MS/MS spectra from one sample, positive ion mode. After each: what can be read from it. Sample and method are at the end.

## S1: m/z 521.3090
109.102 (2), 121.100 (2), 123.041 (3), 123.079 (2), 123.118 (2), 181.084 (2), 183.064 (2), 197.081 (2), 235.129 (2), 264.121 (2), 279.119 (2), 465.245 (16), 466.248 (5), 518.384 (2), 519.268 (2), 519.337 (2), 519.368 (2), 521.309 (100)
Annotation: C27H46NaO8+; most likely C27H46O8 as [M+Na]+. No structure assigned. This scan alone may not settle the call. Estimated probability 0.80. tR 380 s.
Peaks: m/z 521.309 precursor; m/z 465.245 C23H38NaO8+ loss of C4H8; m/z 279.119 C13H20NaO5+; m/z 235.129 C12H20NaO3+; m/z 197.081 C10H13O4+; m/z 181.084 C8H14NaO3+

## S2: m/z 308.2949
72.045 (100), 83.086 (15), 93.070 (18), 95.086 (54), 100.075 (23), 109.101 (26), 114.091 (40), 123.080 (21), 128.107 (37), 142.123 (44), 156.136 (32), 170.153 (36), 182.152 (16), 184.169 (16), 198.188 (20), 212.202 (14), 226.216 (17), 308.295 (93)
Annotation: A weak lead: FA 18:2 amide of dimethylamine, C20H37NO, [M+H]+. Estimated probability 0.58. tR 372 s.
Peaks: m/z 308.295 precursor; m/z 226.216 C14H28NO+ loss of C6H10; m/z 212.202 C13H26NO+ loss of C7H12; m/z 184.169 C11H22NO+ loss of C9H16; m/z 170.153 C10H20NO+ loss of C10H18; m/z 142.123 C8H16NO+ loss of C12H22; m/z 128.107 C7H14NO+ loss of C13H24; m/z 123.080 C8H11O+ loss of C12H27N; m/z 114.091 C6H12NO+ loss of C14H26; m/z 109.101 C8H13+ loss of C12H25NO; m/z 100.075 C5H10NO+; m/z 95.086 C7H11+; m/z 93.070 C7H9+; m/z 83.086 C6H11+; m/z 72.045 C3H6NO+

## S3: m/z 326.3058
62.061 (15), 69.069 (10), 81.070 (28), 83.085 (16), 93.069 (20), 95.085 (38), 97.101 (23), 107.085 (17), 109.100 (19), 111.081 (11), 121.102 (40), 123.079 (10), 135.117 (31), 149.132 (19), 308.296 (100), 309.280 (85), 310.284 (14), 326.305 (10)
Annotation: Composition C20H40NO2+; not identified further. Estimated probability 1.00. tR 348 s.
Peaks: m/z 326.305 precursor; m/z 149.132 C11H17+ loss of C9H23NO2; m/z 135.117 C10H15+ loss of C10H25NO2; m/z 121.102 C9H13+; m/z 111.081 C7H11O+; m/z 109.100 C8H13+; m/z 107.085 C8H11+; m/z 97.101 C7H13+; m/z 95.085 C7H11+; m/z 93.069 C7H9+; m/z 83.085 C6H11+; m/z 81.070 C6H9+; m/z 69.069 C5H9+; m/z 62.061 C2H8NO+

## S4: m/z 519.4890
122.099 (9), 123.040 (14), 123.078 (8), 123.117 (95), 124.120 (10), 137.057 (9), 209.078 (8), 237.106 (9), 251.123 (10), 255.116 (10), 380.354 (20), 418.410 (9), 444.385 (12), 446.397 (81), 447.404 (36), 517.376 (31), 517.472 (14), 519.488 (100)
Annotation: C33H63N2O2+; most likely C33H62N2O2 as [M+H]+. No structure assigned. This scan alone may not settle the call. Estimated probability 0.74. tR 369 s.
Ranked candidates for C33H62N2O2 [M+H]+: CCCCCCCCCCCCCCCCCCCCC1CC(=O)N(C2CC(C)(C)NC(C)(C)C2)C1=O (in silico) (0.13); not listed (0.87)
Peaks: m/z 519.488 precursor; m/z 447.404 C29H53NO2+•; m/z 446.397 C29H52NO2+ loss of C4H11N; m/z 123.117 C9H15+

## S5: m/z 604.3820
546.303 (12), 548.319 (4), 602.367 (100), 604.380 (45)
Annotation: Candidate ion formulas, none certain: C32H55NNaO8+ (score 0.23, explains 80%). tR 379 s.

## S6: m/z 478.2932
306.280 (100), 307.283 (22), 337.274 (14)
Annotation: [M+H]+ of C23H44NO7P; a weak lead is GP-NAE 18:2, CCCCCC=CCC=CCCCCCCCC(=O)NCCOP(=O)(O)OCC(O)CO or something close to it. Estimated probability 0.56. tR 290 s.
Ranked candidates for C23H44NO7P [M+H]+: GP-NAE 18:2, CCCCCC=CCC=CCCCCCCCC(=O)NCCOP(=O)(O)OCC(O)CO (0.56); not listed (0.44)
Peaks: m/z 337.274 C21H37O3+ loss of C2H8NO4P; m/z 306.280 C20H36NO+ loss of C3H9O6P

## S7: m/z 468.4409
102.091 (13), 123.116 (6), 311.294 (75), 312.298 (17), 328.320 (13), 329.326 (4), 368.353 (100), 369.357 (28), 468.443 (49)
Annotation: [M+H]+ of C29H57NO3; a weak lead is CCCCCCCCCCCCCCCCCC(=O)OCCN1C(C)(C)CC(O)CC1(C)C or something close to it. Class: Fatty Acyls. Estimated probability 0.63. tR 334 s.
Ranked candidates for C29H57NO3 [M+H]+: CCCCCCCCCCCCCCCCCC(=O)OCCN1C(C)(C)CC(O)CC1(C)C (0.63); not listed (0.37)
Peaks: m/z 468.443 precursor; m/z 368.353 C23H46NO2+ loss of C6H12O; m/z 328.320 C20H42NO2+ loss of C9H16O; m/z 311.294 C20H39O2+ loss of C9H19NO; m/z 123.116 C9H15+; m/z 102.091 C5H12NO+

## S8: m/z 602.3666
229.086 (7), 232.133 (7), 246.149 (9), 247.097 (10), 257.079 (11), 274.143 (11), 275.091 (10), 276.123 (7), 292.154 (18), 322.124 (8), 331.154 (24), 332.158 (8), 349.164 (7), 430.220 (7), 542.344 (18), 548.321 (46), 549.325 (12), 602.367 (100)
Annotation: Precursor loses C2H4O2 to 542.344. Candidate ion formulas, none certain: C32H53NNaO8+ (score 0.21, explains 100%). tR 377 s.

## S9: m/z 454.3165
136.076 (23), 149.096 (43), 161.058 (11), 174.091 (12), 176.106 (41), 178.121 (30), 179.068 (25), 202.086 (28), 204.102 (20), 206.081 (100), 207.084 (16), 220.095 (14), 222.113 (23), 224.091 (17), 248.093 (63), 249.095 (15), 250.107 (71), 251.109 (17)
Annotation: Best ion formula, uncertain: C25H44NO6+. This ion alone may not settle the call. Estimated probability 0.70. tR 354 s.
Peaks: m/z 224.091 C11H14NO4+; m/z 222.113 C12H16NO3+; m/z 206.081 C11H12NO3+; m/z 204.102 C12H14NO2+; m/z 202.086 C12H12NO2+; m/z 178.121 C11H16NO+; m/z 176.106 C11H14NO+; m/z 174.091 C11H12NO+; m/z 161.058 C10H9O2+; m/z 149.096 C10H13O+; m/z 136.076 C8H10NO+

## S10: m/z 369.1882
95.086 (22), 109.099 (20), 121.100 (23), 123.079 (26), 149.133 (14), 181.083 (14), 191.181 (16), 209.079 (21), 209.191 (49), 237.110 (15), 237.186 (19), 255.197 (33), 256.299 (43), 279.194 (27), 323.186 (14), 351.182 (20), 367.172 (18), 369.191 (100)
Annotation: Small ions: 121.100 C9H13+, 95.086 C7H11+. tR 329 s.

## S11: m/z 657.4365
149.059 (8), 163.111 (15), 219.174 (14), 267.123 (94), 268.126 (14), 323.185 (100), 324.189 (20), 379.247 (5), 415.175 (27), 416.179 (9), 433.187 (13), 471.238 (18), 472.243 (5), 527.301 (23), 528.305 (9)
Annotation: [M+H]+ of C39H60O8; best candidate, uncertain: CC(C)(C)c1cc(CCC(=O)OCC(CO)(CO)COC(=O)CCc2cc(C(C)(C)C)c(O)c(C(C)(C)C)c2)cc(C(C)(C)C)c1O. Class: Benzene and substituted derivatives. Estimated probability 0.65. tR 363 s.
Ranked candidates for C39H60O8 [M+H]+: CC(C)(C)c1cc(CCC(=O)OCC(CO)(CO)COC(=O)CCc2cc(C(C)(C)C)c(O)c(C(C)(C)C)c2)cc(C(C)(C)C)c1O (0.65); CC(C)(C)c1cc(CCC(=O)OCC(C)(COC(=O)CCc2cc(C(C)(C)C)c(O)c(C(C)(C)C)c2)C(O)O)cc(C(C)(C)C)c1O (0.07); not listed (0.28)
Peaks: m/z 527.301 C31H43O7+ loss of C8H18O; m/z 471.238 C27H35O7+ loss of C12H26O; m/z 433.187 C23H29O8+; m/z 415.175 C23H27O7+; m/z 379.247 C22H35O5+; m/z 323.185 C18H27O5+; m/z 267.123 C14H19O5+; m/z 219.174 C15H23O+; m/z 163.111 C11H15O+; m/z 149.059 C9H9O2+

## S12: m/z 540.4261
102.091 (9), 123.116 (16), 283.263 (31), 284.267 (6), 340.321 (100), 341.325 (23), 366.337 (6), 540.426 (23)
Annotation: C31H58NO6+; most likely C31H57NO6 as [M+H]+. No structure assigned. Class: Fatty Acyls. Estimated probability 0.81. tR 319 s.
Ranked candidates for C31H57NO6 [M+H]+: CCCCCCCCCCCCCCCC(=O)OCCN1C(C)(C)CC(OC(=O)CCC(=O)O)CC1(C)C (in silico) (0.23); not listed (0.77)
Peaks: m/z 540.426 precursor; m/z 366.337 C23H44NO2+ loss of C8H14O4; m/z 340.321 C21H42NO2+; m/z 283.263 C18H35O2+; m/z 123.116 C9H15+; m/z 102.091 C5H12NO+

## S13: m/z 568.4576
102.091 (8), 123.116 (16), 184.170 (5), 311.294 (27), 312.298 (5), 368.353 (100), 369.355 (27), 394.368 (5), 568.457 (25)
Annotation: C33H62NO6+; most likely C33H61NO6 as [M+H]+. No structure assigned. Estimated probability 0.85. tR 339 s.
Ranked candidates for C33H61NO6 [M+H]+: CCCCCCCCCCCCCCCCCC(=O)OCCN1C(C)(C)CC(OC(=O)CCC(=O)O)CC1(C)C (in silico) (0.21); not listed (0.79)
Peaks: m/z 568.457 precursor; m/z 394.368 C25H48NO2+ loss of C8H14O4; m/z 368.353 C23H46NO2+; m/z 311.294 C20H39O2+; m/z 184.170 C11H22NO+; m/z 123.116 C9H15+; m/z 102.091 C5H12NO+

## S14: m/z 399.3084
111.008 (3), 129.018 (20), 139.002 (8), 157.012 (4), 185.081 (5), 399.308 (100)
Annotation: Small ions: 111.008 C5H3O3+. Candidate ion formulas, none certain: C21H44NaO5+ (score 0.14, explains 92%). tR 341 s.

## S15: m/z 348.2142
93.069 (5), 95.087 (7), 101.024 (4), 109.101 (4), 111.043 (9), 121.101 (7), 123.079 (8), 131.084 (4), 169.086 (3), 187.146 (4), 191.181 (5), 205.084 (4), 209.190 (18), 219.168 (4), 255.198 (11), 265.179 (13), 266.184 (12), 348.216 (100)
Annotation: Best ion formula, uncertain: C18H31NNaO4+. This scan alone may not settle the call. Estimated probability 0.73. tR 317 s.
Ranked candidates for C18H31NO4 [M+Na]+: 10-Nitrolinoleic acid, CCCCCC=CCC(=CCCCCCCCC(=O)O)[N+](=O)[O-] (0.10); not listed (0.90)
Peaks: m/z 348.216 precursor; m/z 265.179 C16H25O3+ loss of C2H6NNaO; m/z 255.198 C18H25N+•; m/z 209.190 C14H25O+ loss of C4H6NNaO3; m/z 205.084 C10H14NaO3+ loss of C8H17NO; m/z 169.086 C9H13O3+ loss of C9H18NNaO; m/z 123.079 C8H11O+; m/z 121.101 C9H13+; m/z 109.101 C8H13+; m/z 101.024 C4H5O3+; m/z 93.069 C7H9+

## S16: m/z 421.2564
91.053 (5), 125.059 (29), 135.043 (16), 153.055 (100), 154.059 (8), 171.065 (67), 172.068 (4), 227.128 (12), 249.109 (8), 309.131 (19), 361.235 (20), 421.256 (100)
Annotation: Best ion formula, uncertain: C22H38NaO6+. Estimated probability 0.66. tR 366 s.
Peaks: m/z 421.256 precursor; m/z 361.235 C20H34NaO4+ loss of C2H4O2; m/z 309.131 C14H22NaO6+ loss of C8H16; m/z 249.109 C12H18NaO4+ loss of C10H20O2; m/z 227.128 C12H19O4+ loss of C10H19NaO2; m/z 171.065 C8H11O4+; m/z 153.055 C8H9O3+; m/z 135.043 C8H7O2+; m/z 125.059 C7H9O2+; m/z 91.053 C7H7+

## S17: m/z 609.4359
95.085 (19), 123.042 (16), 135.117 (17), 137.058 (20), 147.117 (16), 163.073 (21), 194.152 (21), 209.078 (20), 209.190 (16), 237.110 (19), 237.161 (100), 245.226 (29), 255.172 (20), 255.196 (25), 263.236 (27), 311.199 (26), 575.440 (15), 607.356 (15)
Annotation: Small ions: 147.117 C11H15+, 135.117 C10H15+, 95.085 C7H11+. tR 372 s.

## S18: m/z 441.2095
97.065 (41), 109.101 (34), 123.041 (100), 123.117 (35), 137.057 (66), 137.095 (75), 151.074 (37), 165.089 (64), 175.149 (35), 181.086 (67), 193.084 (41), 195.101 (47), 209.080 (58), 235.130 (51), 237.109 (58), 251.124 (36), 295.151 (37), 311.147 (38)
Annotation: C20H34NaO9+; most likely C20H34O9 as [M+Na]+. No structure assigned. This scan alone may not settle the call. Estimated probability 0.77. tR 369 s.
Peaks: m/z 295.151 C14H24NaO5+ loss of C6H10O4; m/z 251.124 C12H20NaO4+ loss of C8H14O5; m/z 237.109 C11H18NaO4+; m/z 235.130 C12H20NaO3+; m/z 209.080 C11H13O4+; m/z 195.101 C11H15O3+; m/z 193.084 C9H14NaO3+; m/z 181.086 C10H13O3+; m/z 175.149 C13H19+; m/z 165.089 C8H14NaO2+; m/z 137.095 C9H13O+; m/z 123.117 C9H15+; m/z 109.101 C8H13+; m/z 97.065 C6H9O+

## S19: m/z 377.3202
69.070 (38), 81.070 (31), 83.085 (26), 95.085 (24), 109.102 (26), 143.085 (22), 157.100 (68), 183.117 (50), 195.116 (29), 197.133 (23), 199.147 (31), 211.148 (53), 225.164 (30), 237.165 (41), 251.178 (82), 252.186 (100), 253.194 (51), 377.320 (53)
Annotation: Best ion formula, uncertain: C28H41+. Estimated probability 0.73. tR 355 s.
Ranked candidates: CC(C)C(C)C=CC(C)C1CC=C2C3=C(CCC21C)C1(C)CCC(O)CC1=CC3 as [M+H-H2O]+ (0.08); CC(C)C(C)C=CC(C)C1CCC2C3=CC=C4C=CCCC4(C)C3=CCC21C as [M+H]+ (0.07); not listed (0.85)
Peaks: m/z 377.320 precursor; m/z 253.194 C19H25+ loss of C9H16; m/z 252.186 C19H24+•; m/z 251.178 C19H23+ loss of C9H18; m/z 237.165 C18H21+ loss of C10H20; m/z 225.164 C17H21+ loss of C11H20; m/z 211.148 C16H19+ loss of C12H22; m/z 199.147 C15H19+ loss of C13H22; m/z 195.116 C15H15+ loss of C13H26; m/z 183.117 C14H15+ loss of C14H26; m/z 143.085 C11H11+; m/z 109.102 C8H13+; m/z 95.085 C7H11+; m/z 83.085 C6H11+; m/z 81.070 C6H9+; m/z 69.070 C5H9+

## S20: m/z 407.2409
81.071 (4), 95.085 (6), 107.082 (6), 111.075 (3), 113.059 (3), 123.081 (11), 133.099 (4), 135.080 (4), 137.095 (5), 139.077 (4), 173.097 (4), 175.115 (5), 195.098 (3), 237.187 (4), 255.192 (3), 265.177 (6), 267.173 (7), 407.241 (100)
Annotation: Best ion formula, uncertain: C21H36NaO6+. Estimated probability 0.74. tR 357 s.
Peaks: m/z 407.241 precursor; m/z 267.173 C19H23O+ loss of C2H13NaO5; m/z 265.177 C14H26NaO3+ loss of C7H10O3; m/z 255.192 C13H28NaO3+ loss of C8H8O3; m/z 137.095 C9H13O+; m/z 135.080 C9H11O+; m/z 123.081 C8H11O+; m/z 113.059 C6H9O2+; m/z 95.085 C7H11+

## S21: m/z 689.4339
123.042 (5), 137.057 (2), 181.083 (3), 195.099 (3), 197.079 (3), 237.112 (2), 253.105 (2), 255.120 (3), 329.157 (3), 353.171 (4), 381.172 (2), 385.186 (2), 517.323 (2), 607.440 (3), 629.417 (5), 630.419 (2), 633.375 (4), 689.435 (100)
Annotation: Candidate ion formulas, none certain: C34H67NaO10P+ (score 0.26, explains 91%). tR 380 s.

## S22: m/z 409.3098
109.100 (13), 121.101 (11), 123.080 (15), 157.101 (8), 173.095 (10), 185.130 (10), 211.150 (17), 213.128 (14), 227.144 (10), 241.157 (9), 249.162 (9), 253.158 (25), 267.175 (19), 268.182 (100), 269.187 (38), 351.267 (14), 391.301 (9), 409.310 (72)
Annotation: [M+H]+ of C28H40O2; best candidate, uncertain: 25-hydroxyergosta-4,6,8(14),22-tetraen-3-one, CC(C=CC(C)C(C)(C)O)C1CCC2=C3C=CC4=CC(=O)CCC4(C)C3CCC21C. Estimated probability 0.55. tR 355 s.
Ranked candidates for C28H40O2 [M+H]+: 25-hydroxyergosta-4,6,8(14),22-tetraen-3-one, CC(C=CC(C)C(C)(C)O)C1CCC2=C3C=CC4=CC(=O)CCC4(C)C3CCC21C (0.55); not listed (0.45)
Peaks: m/z 409.310 precursor; m/z 391.301 C28H39O+ loss of H2O; m/z 351.267 C25H35O+ loss of C3H6O; m/z 268.182 C19H24O+•; m/z 253.158 C18H21O+ loss of C10H20O; m/z 249.162 C19H21+ loss of C9H20O2; m/z 241.157 C17H21O+ loss of C11H20O; m/z 157.101 C12H13+; m/z 123.080 C8H11O+; m/z 121.101 C9H13+

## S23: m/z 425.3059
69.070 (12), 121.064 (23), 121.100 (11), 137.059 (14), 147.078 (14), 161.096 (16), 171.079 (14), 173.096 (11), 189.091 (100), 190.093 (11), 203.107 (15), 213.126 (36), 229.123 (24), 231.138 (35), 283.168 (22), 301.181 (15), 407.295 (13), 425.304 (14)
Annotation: Best ion formula, uncertain: C28H41O3+. Estimated probability 0.76. tR 359 s.
Peaks: m/z 425.304 precursor; m/z 407.295 C28H39O2+ loss of H2O; m/z 283.168 C19H23O2+ loss of C9H18O; m/z 231.138 C15H19O2+ loss of C13H22O; m/z 213.126 C15H17O+; m/z 203.107 C13H15O2+; m/z 189.091 C12H13O2+; m/z 173.096 C12H13O+; m/z 171.079 C12H11O+; m/z 161.096 C11H13O+; m/z 121.100 C9H13+; m/z 121.064 C8H9O+; m/z 69.070 C5H9+

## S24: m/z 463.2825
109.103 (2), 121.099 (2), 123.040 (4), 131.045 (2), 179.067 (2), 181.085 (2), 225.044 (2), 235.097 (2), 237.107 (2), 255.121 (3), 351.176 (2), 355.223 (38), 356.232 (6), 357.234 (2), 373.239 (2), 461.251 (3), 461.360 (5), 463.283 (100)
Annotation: C28H40NaO4+; most likely C28H40O4 as [M+Na]+. No structure assigned. Class: Prenol lipids. Estimated probability 0.75. tR 378 s.
Ranked candidates for C28H40O4 [M+Na]+: Jiangxienone, CC(C)C(C)C=CC(C)C1CCC2C(=CC(=O)OC3(C)CCC=CC3=O)C(=O)CCC21C (0.38); Oc1cc(O)cc(CCCCCCCC=CCCCCCCCc2cc(O)cc(O)c2)c1 (0.05); not listed (0.57)
Peaks: m/z 463.283 precursor; m/z 356.232 C21H33NaO3+•; m/z 355.223 C21H32NaO3+ loss of C7H8O; m/z 235.097 C13H15O4+; m/z 181.085 C10H13O3+; m/z 179.067 C8H12NaO3+; m/z 131.045 C7H8NaO+

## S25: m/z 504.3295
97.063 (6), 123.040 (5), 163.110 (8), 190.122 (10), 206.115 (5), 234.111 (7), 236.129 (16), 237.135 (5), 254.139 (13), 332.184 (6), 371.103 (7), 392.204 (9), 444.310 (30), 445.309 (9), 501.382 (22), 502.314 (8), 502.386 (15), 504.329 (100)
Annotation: Best ion formula, uncertain: C27H47NNaO6+. Estimated probability 0.54. tR 371 s.
Peaks: m/z 504.329 precursor; m/z 444.310 C27H42NO4+ loss of H5NaO2; m/z 392.204 C19H31NNaO6+ loss of C8H16; m/z 332.184 C17H27NNaO4+ loss of C10H20O2; m/z 254.139 C13H20NO4+; m/z 234.111 C13H16NO3+; m/z 206.115 C10H17NNaO2+; m/z 190.122 C12H16NO+

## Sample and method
Organism: Tetracladium marchalianum
MS platform: impact HD
Preparation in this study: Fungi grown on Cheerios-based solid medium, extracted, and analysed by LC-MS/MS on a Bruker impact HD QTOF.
Medium: Cheerios-based medium
Material: fungal culture extract
Dataset: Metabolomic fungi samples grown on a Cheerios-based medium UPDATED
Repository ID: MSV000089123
